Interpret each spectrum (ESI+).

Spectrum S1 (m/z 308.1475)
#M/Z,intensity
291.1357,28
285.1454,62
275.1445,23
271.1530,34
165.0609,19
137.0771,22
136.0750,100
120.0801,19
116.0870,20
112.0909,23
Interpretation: Composition C16H22NO5+; not identified further. A better scan would help confirm this. Much of the strong signal is not assigned to this ion. Retention 1.0 min.

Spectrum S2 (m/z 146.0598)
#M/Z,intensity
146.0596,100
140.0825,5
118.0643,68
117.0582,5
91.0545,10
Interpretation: Composition C9H8NO+; not identified further. A better scan would help confirm this. (p = 0.98). Retention 0.9 min.
Assigned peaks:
  m/z 91.0545 C7H7+ loss of C2HNO
  m/z 118.0643 C8H8N+ loss of CO
  m/z 146.0596 precursor

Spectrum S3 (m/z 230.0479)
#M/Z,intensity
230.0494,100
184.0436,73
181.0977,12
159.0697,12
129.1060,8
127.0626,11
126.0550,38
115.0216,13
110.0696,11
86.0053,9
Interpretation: Composition C9H12NO4S+; not identified further. A better scan would help confirm this. Retention 0.6 min.

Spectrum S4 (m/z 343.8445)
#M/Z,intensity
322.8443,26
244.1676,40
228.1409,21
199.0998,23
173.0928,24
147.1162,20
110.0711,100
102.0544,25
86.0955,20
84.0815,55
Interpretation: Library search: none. No confident formula. Low-mass fragments fit 102.0544 C4H8NO2+, 86.0955 C5H12N+, 84.0815 C5H10N+. Often a marker: 86.0955 (leucine or isoleucine immonium), 84.0815 (lysine or pipecolate immonium); isomers are possible. Retention 0.7 min.

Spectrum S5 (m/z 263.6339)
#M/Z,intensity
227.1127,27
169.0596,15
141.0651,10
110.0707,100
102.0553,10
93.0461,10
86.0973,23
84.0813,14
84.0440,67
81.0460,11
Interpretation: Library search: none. No confident formula. Retention 0.6 min.

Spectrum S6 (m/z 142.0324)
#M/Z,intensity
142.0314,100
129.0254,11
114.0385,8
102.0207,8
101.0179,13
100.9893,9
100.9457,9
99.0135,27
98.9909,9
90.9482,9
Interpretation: Ion formula probably C6H8NOS+. A better scan would help confirm this. Retention 0.9 min.

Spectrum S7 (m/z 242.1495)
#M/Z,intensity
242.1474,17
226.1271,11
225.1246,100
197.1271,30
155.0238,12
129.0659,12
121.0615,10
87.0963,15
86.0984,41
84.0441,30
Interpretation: Ion C11H20N3O3+, likely [M+H]+ of C11H19N3O3; structure open. Retention 1.1 min.

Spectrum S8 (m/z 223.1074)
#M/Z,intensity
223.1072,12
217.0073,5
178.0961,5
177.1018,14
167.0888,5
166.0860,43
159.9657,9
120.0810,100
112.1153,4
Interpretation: [M+H]+ of C11H14N2O3; probably Glycyl-phenylalanine, NCC(=O)NC(Cc1ccccc1)C(=O)O or a near isomer. Likely class: Carboxylic acids and derivatives. A better scan would help confirm this. (p = 0.87). Retention 0.8 min.
Assigned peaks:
  m/z 120.0810 C8H10N+ loss of C3H5NO3
  m/z 166.0860 C9H12NO2+ loss of C2H3NO
  m/z 177.1018 C10H13N2O+ loss of CH2O2
  m/z 223.1072 precursor
Possible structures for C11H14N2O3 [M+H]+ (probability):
  Glycyl-phenylalanine, NCC(=O)NC(Cc1ccccc1)C(=O)O 0.87
  other 0.13

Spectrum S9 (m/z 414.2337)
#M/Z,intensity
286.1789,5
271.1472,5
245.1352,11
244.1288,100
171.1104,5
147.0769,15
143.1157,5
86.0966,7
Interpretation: Ion formula probably C18H32N5O6+. A better scan would help confirm this. (p = 0.79). Retention 1.1 min.
Assigned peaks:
  m/z 86.0966 C5H12N+
  m/z 147.0769 C5H11N2O3+
  m/z 244.1288 C10H18N3O4+ loss of C8H14N2O2

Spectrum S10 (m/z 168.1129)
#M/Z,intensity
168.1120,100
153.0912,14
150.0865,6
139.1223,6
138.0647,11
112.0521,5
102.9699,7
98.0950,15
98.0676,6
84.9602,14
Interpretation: Composition C8H14N3O+; not identified further. A better scan would help confirm this. Retention 1.2 min.

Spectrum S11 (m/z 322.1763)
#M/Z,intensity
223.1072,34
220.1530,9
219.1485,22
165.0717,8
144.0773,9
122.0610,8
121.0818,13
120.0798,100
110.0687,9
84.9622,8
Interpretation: Ion C16H24N3O4+, likely [M+H]+ of C16H23N3O4; structure open. (p = 0.84). Retention 1.2 min.
Assigned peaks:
  m/z 120.0798 C8H10N+
  m/z 219.1485 C13H19N2O+ loss of C3H5NO3
  m/z 223.1072 C11H15N2O3+ loss of C5H9NO
Possible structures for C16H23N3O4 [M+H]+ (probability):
  Phe-Val-Gly, CC(C)C(NC(=O)C(N)Cc1ccccc1)C(=O)NCC(=O)O 0.10
  other 0.90

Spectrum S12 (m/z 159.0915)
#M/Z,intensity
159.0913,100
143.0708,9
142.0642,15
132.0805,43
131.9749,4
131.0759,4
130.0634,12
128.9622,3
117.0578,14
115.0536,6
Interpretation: Ion C10H11N2+, likely [M+H]+ of C10H10N2; structure open. A better scan would help confirm this. (p = 0.93). Retention 0.9 min.
Assigned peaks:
  m/z 115.0536 C9H7+ loss of CH4N2
  m/z 117.0578 C8H7N+•
  m/z 132.0805 C9H10N+ loss of HCN
  m/z 142.0642 C10H8N+ loss of NH3
  m/z 159.0913 precursor

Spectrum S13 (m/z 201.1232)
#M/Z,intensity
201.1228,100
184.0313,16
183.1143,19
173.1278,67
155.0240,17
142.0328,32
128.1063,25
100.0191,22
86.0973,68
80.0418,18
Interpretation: Ion C9H17N2O3+, likely [M+H]+ of C9H16N2O3; structure open. Retention 0.6 min.

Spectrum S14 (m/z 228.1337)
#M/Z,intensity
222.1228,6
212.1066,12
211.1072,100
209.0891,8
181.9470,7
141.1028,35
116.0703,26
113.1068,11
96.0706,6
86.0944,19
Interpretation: Ion C10H18N3O3+, likely [M+H]+ of C10H17N3O3; structure open. (p = 0.81). Retention 0.7 min.
Assigned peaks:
  m/z 113.1068 C6H13N2+ loss of C4H5NO3
  m/z 116.0703 C5H10NO2+ loss of C5H8N2O
  m/z 141.1028 C7H13N2O+ loss of C3H5NO2
  m/z 211.1072 C10H15N2O3+ loss of NH3
Possible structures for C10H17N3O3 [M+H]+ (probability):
  CC(C)CC1NC(=O)C(CC(N)=O)NC1=O 0.19
  3-(2,5-dioxo-4-propylpiperazin-1-yl)propanamide, CCCN1CC(=O)N(CCC(N)=O)CC1=O 0.07
  Cordycedipeptide A, CCC(C)C1NC(=O)C(CC(N)=O)NC1=O 0.07
  other 0.67

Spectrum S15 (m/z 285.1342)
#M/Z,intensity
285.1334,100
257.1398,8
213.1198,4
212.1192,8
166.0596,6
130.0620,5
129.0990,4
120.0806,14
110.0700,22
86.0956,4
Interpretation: Ion formula probably C15H17N4O2+. Likely class: Carboxylic acids and derivatives. (p = 0.62). Retention 0.8 min.
Assigned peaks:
  m/z 86.0956 C5H12N+ loss of C10H5N3O2
  m/z 110.0700 C5H8N3+ loss of C10H9NO2
  m/z 120.0806 C8H10N+ loss of C7H7N3O2
  m/z 130.0620 C4H8N3O2+ loss of C11H9N
  m/z 166.0596 C7H8N3O2+ loss of C8H9N
  m/z 257.1398 C14H17N4O+ loss of CO
  m/z 285.1334 precursor
Possible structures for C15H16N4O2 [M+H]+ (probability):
  CYCLO(-HIS-PHE), O=C1NC(Cc2cnc[nH]2)C(=O)NC1Cc1ccccc1 0.20
  other 0.80

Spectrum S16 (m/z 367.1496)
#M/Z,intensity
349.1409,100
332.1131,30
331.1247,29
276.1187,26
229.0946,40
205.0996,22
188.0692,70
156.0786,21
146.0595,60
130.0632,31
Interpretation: [M+H]+ of C17H22N2O7; probably 1-beta-D-Glucopyranosyl-L-tryptophan, NC(Cc1cn(C2OC(CO)C(O)C(O)C2O)c2ccccc12)C(=O)O or a near isomer. (p = 0.73). Retention 0.8 min.
Assigned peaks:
  m/z 146.0595 C9H8NO+
  m/z 188.0692 C11H10NO2+ loss of C6H13NO5
  m/z 205.0996 C16H13+ loss of CH10N2O7
  m/z 229.0946 C10H15NO5+•
  m/z 332.1131 C17H18NO6+ loss of H2O + NH3
  m/z 349.1409 C17H21N2O6+ loss of H2O
Possible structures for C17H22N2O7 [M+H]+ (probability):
  1-beta-D-Glucopyranosyl-L-tryptophan, NC(Cc1cn(C2OC(CO)C(O)C(O)C2O)c2ccccc12)C(=O)O 0.19
  Tryptophan 2-C-mannoside, NC(Cc1c(C2OC(CO)C(O)C(O)C2O)[nH]c2ccccc12)C(=O)O 0.11
  other 0.70

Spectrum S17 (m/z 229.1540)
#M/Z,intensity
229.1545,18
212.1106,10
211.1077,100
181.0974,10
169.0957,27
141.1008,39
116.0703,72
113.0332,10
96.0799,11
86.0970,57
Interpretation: Ion C11H21N2O3+, likely [M+H]+ of C11H20N2O3; structure open. (p = 0.92). Retention 0.7 min.
Assigned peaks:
  m/z 86.0970 C5H12N+ loss of C6H9NO3
  m/z 96.0799 C6H10N+ loss of C5H11NO3
  m/z 113.0332 C4H5N2O2+ loss of C7H16O
  m/z 116.0703 C5H10NO2+ loss of C6H11NO
  m/z 141.1008 C7H13N2O+ loss of C4H8O2
  m/z 169.0957 C8H13N2O2+ loss of C3H8O
  m/z 181.0974 C9H13N2O2+ loss of C2H8O
  m/z 229.1545 precursor

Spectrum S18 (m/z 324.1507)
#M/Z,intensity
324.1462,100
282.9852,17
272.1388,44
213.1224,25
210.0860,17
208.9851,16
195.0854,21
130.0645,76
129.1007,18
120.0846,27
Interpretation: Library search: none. No confident formula. Low-mass fragments fit 130.0645 C9H8N+. Often a marker: 130.0645 (indole methylene); isomers are possible. Retention 0.9 min.

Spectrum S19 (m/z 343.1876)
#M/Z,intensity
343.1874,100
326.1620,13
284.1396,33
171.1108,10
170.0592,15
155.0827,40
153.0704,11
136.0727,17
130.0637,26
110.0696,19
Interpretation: Composition C17H23N6O2+; not identified further. Likely class: Indoles and derivatives. A better scan would help confirm this. (p = 0.97). Retention 0.9 min.
Assigned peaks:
  m/z 130.0637 C9H8N+
  m/z 136.0727 C6H8N4+•
  m/z 153.0704 C12H9+ loss of C5H14N6O2
  m/z 170.0592 C11H8NO+ loss of C6H15N5O
  m/z 284.1396 C16H18N3O2+ loss of CH5N3
  m/z 326.1620 C17H20N5O2+ loss of NH3
  m/z 343.1874 precursor

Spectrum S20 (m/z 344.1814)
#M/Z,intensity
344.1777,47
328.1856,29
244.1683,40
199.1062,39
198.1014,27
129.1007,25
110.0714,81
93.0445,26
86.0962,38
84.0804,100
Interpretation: Tentatively Pro-Glu-Val, CC(C)C(NC(=O)C(CCC(=O)O)NC(=O)C1CCCN1)C(=O)O or a related isomer (C15H25N3O6, [M+H]+). Likely class: Carboxylic acids and derivatives. A better scan would help confirm this. (p = 0.58). Retention 0.7 min.
Assigned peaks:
  m/z 84.0804 C5H10N+
  m/z 86.0962 C5H12N+
  m/z 93.0445 C5H5N2+
  m/z 110.0714 C5H8N3+
  m/z 129.1007 C6H13N2O+
  m/z 198.1014 C12H12N3+ loss of C3H14O6
  m/z 199.1062 C9H15N2O3+ loss of C6H11NO3
  m/z 344.1777 precursor
Possible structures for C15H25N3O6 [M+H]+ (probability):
  Pro-Glu-Val, CC(C)C(NC(=O)C(CCC(=O)O)NC(=O)C1CCCN1)C(=O)O 0.58
  other 0.42

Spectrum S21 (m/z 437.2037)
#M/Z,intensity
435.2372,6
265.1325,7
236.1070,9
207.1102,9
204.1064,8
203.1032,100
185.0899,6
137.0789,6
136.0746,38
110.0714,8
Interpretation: Ion C20H29N4O7+, likely [M+H]+ of C20H28N4O7; structure open. A better scan would help confirm this. (p = 0.87). Retention 0.6 min.
Assigned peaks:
  m/z 110.0714 C5H8N3+
  m/z 136.0746 C8H10NO+
  m/z 203.1032 C8H15N2O4+
  m/z 236.1070 C16H14NO+
  m/z 265.1325 C17H17N2O+ loss of C3H12N2O6
Possible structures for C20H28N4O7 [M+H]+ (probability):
  CC(N)C(=O)NC(Cc1ccc(O)cc1)C(=O)N1CCCC1C(=O)NC(CO)C(=O)O (in silico) 0.17
  other 0.83

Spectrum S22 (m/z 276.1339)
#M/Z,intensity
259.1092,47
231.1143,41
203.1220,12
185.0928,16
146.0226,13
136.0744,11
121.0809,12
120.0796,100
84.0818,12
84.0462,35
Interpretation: Ion C14H18N3O3+, likely [M+H]+ of C14H17N3O3; structure open. Retention 1.2 min.

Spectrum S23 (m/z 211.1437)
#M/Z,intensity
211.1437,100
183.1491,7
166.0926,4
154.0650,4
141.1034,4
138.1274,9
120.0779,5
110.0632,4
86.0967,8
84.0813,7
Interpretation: Ion formula probably C11H19N2O2+. Retention 0.7 min.

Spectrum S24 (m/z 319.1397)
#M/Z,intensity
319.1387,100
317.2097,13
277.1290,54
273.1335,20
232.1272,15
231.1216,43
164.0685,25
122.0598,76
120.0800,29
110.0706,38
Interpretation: Ion C15H19N4O4+, likely [M+H]+ of C15H18N4O4; structure open. (p = 0.87). Retention 1.2 min.
Assigned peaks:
  m/z 110.0706 C5H8N3+
  m/z 120.0800 C8H10N+ loss of C7H9N3O4
  m/z 122.0598 C7H8NO+ loss of C8H11N3O3
  m/z 164.0685 C7H8N4O+•
  m/z 231.1216 C12H15N4O+ loss of C3H4O3
  m/z 273.1335 C14H17N4O2+ loss of CH2O2
  m/z 277.1290 C13H17N4O3+ loss of C2H2O
  m/z 319.1387 precursor
Possible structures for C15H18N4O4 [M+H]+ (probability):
  CC(=O)c1cccn1CCC(=O)NC(Cc1cnc[nH]1)C(=O)O (in silico) 0.17
  other 0.83

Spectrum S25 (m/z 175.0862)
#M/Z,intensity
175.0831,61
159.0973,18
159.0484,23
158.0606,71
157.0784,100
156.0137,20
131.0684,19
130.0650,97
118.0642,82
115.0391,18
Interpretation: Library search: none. No confident formula. Neutral losses: CH3NO to 130.0650. Low-mass fragments fit 130.0650 C9H8N+. Often a marker: 130.0650 (indole methylene); isomers are possible. Retention 0.7 min.

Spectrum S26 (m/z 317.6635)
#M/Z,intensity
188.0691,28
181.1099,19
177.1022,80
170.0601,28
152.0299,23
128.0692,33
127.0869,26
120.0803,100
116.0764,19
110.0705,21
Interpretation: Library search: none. No confident formula. Retention 1.0 min.

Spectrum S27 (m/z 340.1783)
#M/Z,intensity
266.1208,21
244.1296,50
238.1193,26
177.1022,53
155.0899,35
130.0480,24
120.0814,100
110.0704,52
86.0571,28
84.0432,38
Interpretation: [M+H]+ of C18H21N5O2; best candidate, uncertain: Alogliptin, Cn1c(=O)cc(N2CCCC(N)C2)n(Cc2ccccc2C#N)c1=O. A better scan would help confirm this. (p = 0.54). Retention 0.9 min.
Assigned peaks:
  m/z 84.0432 C4H6NO+
  m/z 110.0704 C5H8N3+
  m/z 120.0814 C8H10N+
  m/z 177.1022 C10H13N2O+ loss of C8H9N3O
  m/z 238.1193 C14H14N4+•
  m/z 244.1296 C13H16N4O+•
Possible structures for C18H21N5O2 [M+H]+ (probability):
  Alogliptin, Cn1c(=O)cc(N2CCCC(N)C2)n(Cc2ccccc2C#N)c1=O 0.54
  other 0.46

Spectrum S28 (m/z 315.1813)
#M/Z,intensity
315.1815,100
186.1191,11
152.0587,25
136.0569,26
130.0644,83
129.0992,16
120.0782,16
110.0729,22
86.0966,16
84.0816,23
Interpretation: Ion C17H23N4O2+, likely [M+H]+ of C17H22N4O2; structure open. A better scan would help confirm this. (p = 0.75). Retention 0.7 min.
Assigned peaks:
  m/z 84.0816 C5H10N+
  m/z 86.0966 C5H12N+
  m/z 130.0644 C9H8N+ loss of C8H15N3O2
  m/z 152.0587 C7H8N2O2+•
  m/z 315.1815 precursor

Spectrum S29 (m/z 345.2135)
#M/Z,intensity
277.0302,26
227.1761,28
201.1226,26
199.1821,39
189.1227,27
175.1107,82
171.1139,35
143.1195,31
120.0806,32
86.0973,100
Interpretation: Ion formula probably C15H29N4O5+. (p = 0.55). Retention 1.3 min.
Assigned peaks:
  m/z 86.0973 C5H12N+
  m/z 120.0806 C8H10N+
  m/z 175.1107 C12H15O+ loss of C3H14N4O4
  m/z 189.1227 C8H17N2O3+ loss of C7H12N2O2
  m/z 201.1226 C9H17N2O3+ loss of C6H12N2O2
  m/z 227.1761 C12H23N2O2+ loss of C3H6N2O3

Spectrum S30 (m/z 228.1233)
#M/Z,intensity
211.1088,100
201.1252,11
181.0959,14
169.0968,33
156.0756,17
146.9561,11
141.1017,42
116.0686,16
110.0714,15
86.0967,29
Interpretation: Ion formula probably C11H18NO4+. A better scan would help confirm this. Much of the strong signal is not assigned to this ion. Retention 1.2 min.

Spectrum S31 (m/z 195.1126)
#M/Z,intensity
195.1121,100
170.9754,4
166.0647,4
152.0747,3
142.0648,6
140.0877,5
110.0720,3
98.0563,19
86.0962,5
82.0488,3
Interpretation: Composition C10H15N2O2+; not identified further. A better scan would help confirm this. Retention 0.8 min.

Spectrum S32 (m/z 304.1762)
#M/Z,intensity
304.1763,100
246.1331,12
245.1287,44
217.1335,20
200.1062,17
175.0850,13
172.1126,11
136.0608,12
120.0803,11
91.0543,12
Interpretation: [M+H]+ of C15H21N5O2; probably N=C(N)NCCCC1NC(=O)C(Cc2ccccc2)NC1=O or a near isomer. (p = 0.75). Retention 0.8 min.
Assigned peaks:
  m/z 91.0543 C7H7+
  m/z 120.0803 C8H10N+ loss of C7H12N4O2
  m/z 136.0608 C5H6N5+ loss of C10H16O2
  m/z 172.1126 C12H14N+ loss of C3H8N4O2
  m/z 200.1062 C13H14NO+ loss of C2H8N4O
  m/z 217.1335 C13H17N2O+ loss of C2H5N3O
  m/z 245.1287 C14H17N2O2+ loss of CH5N3
  m/z 304.1763 precursor
Possible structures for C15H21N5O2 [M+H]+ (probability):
  N=C(N)NCCCC1NC(=O)C(Cc2ccccc2)NC1=O 0.75
  other 0.25

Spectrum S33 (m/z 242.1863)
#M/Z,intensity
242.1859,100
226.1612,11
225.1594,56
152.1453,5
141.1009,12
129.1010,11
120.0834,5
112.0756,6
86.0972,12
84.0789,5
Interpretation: Composition C12H24N3O2+; not identified further. A better scan would help confirm this. (p = 0.96). Retention 0.6 min.
Assigned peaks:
  m/z 86.0972 C5H12N+ loss of C7H12N2O2
  m/z 112.0756 C6H10NO+ loss of C6H14N2O
  m/z 129.1010 C6H13N2O+ loss of C6H11NO
  m/z 141.1009 C7H13N2O+ loss of C5H11NO
  m/z 225.1594 C12H21N2O2+ loss of NH3
  m/z 242.1859 precursor
Possible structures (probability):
  H-Lys-Leu-OH, CC(C)CC(NC(=O)C(N)CCCCN)C(=O)O as [M+H-H2O]+ 0.18
  3-(4-aminobutyl)-6-(2-methylpropyl)piperazine-2,5-dione, CC(C)CC1NC(=O)C(CCCCN)NC1=O as [M+H]+ 0.03
  other 0.79

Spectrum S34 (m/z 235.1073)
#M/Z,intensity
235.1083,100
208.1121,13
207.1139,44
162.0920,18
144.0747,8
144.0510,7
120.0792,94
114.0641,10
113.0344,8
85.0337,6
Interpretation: Ion C12H15N2O3+, likely [M+H]+ of C12H14N2O3; structure open. (p = 0.85). Retention 1.0 min.
Assigned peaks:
  m/z 113.0344 C4H5N2O2+ loss of C8H10O
  m/z 120.0792 C8H10N+ loss of C4H5NO3
  m/z 162.0920 C10H12NO+ loss of C2H3NO2
  m/z 235.1083 precursor

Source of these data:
Source given for the study: Homo sapiens
Instrument: maXis
Preparation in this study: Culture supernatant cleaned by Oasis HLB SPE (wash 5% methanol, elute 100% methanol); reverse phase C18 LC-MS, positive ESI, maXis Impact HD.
Setting: anaerobic
Extract: SPE, 100% methanol elution
Material: culture supernatant
Method: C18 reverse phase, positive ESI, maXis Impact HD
Medium: reinforced clostridial medium
Strain: Propionibacterium acnes HL020PA1
Data set: HMP cultures full set
MassIVE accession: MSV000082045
